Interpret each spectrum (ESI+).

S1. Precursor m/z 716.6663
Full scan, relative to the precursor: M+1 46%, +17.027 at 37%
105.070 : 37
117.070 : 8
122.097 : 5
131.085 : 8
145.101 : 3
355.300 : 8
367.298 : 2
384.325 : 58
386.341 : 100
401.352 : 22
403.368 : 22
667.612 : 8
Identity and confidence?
Formula candidates: C43H91NO4P+ 0.21; C45H86N3O3+ 0.15. Low-mass fragments fit 131.085 C10H11+, 122.097 C8H12N+, 117.070 C9H9+, 105.070 C8H9+. Eluted at 1033 s.

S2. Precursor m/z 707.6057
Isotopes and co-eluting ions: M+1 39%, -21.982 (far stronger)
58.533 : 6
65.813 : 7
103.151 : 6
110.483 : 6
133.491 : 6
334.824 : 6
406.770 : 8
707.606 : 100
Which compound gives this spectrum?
Tentative composition C44H80N2NaO3+. This ion alone may not settle the call. Eluted at 1006 s.

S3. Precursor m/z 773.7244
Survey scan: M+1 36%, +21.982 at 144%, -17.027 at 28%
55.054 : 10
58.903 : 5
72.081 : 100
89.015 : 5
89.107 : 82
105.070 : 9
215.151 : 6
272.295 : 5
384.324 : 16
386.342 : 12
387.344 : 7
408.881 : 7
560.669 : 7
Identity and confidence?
Low-mass fragments fit 105.070 C8H9+, 89.107 C4H13N2+, 72.081 C4H10N+, 55.054 C4H7+. Eluted at 1032 s.

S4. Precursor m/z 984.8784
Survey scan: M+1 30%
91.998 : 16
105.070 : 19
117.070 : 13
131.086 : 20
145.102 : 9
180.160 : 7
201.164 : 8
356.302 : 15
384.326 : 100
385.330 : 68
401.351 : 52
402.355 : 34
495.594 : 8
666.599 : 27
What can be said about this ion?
Low-mass fragments fit 145.102 C11H13+, 131.086 C10H11+, 117.070 C9H9+, 105.070 C8H9+. Eluted at 1030 s.

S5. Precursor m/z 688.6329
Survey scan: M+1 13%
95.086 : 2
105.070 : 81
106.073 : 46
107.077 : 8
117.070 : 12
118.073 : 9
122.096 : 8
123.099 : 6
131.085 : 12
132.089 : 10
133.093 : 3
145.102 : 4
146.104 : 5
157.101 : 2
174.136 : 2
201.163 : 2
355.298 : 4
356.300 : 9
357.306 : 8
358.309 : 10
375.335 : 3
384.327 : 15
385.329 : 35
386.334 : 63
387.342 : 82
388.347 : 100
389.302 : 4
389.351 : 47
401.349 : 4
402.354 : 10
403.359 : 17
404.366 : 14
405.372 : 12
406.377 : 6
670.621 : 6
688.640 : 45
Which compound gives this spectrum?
Low-mass fragments fit 131.085 C10H11+, 122.096 C8H12N+, 117.070 C9H9+, 105.070 C8H9+. Eluted at 1035 s.

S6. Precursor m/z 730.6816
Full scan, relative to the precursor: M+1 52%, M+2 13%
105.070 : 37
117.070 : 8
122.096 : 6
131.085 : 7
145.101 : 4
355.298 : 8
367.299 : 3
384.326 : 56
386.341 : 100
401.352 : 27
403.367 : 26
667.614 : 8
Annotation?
Formula candidates: C46H88N3O3+ 0.30. Low-mass fragments fit 131.085 C10H11+, 122.096 C8H12N+, 117.070 C9H9+, 105.070 C8H9+. Eluted at 1035 s.

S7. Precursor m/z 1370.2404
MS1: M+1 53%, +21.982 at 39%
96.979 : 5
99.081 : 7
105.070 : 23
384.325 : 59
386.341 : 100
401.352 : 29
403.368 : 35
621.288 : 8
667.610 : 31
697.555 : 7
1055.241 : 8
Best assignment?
Tentative composition C88H161N4O6+. This ion alone may not settle the call. Eluted at 1033 s.
Fragment ions: 99.081 = C6H11O+; 105.070 = C8H9+; 384.325 = C26H42NO+; 386.341 = C26H44NO+; 401.352 = C26H45N2O+; 403.368 = C26H47N2O+

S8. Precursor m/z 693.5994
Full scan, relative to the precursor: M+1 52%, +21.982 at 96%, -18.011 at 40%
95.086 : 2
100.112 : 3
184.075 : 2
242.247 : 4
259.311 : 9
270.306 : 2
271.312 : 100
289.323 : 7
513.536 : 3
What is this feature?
Formula candidates: C38H81N2O8+ 0.08. Eluted at 1009 s.

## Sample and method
Species: Homo sapiens
MS platform: Thermo Q Exactive Orbitrap
Method: reversed phase C30, positive mode
Time: 24 hours
Material: lung cancer cells
Genotype: wild type
Strain: A549
Treatment: 13C3 serine tracer
Study: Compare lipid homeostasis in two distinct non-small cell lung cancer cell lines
